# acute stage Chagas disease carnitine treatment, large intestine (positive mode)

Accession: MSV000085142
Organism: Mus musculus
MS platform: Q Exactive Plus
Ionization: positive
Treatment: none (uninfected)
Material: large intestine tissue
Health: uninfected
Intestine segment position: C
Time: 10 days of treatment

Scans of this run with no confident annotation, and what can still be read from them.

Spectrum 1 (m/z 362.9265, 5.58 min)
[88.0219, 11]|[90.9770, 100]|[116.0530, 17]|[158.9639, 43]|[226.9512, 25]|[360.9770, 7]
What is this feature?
Reads as inorganic or metal-containing ion.

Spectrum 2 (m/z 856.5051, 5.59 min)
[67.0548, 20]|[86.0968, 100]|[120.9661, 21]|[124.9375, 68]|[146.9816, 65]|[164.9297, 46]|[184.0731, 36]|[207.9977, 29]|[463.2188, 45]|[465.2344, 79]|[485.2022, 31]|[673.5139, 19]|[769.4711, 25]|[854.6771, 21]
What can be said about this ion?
By mass alone: 86.0968 C5H12N+, 67.0548 C5H7+. Formula: undetermined. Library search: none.

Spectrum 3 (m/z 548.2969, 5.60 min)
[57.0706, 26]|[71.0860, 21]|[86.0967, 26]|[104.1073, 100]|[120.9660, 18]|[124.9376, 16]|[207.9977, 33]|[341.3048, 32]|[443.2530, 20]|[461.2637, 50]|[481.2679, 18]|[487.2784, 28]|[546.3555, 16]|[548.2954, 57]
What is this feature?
Probably LPS 18:0, C24H48NO9P, as [M+Na]+.
Assigned peaks: 548.2954 precursor | 487.2784 C23H45NaO7P+ (CH3NO2 lost) | 461.2637 C21H43NaO7P+ (C3H5NO2 lost) | 443.2530 C21H41NaO6P+ (C3H7NO3 lost) | 341.3048 C21H41O3+ | 207.9977 C3H8NNaO6P+ | 104.1073 C5H14NO+ | 86.0967 C5H12N+ | 71.0860 C5H11+ | 57.0706 C4H9+
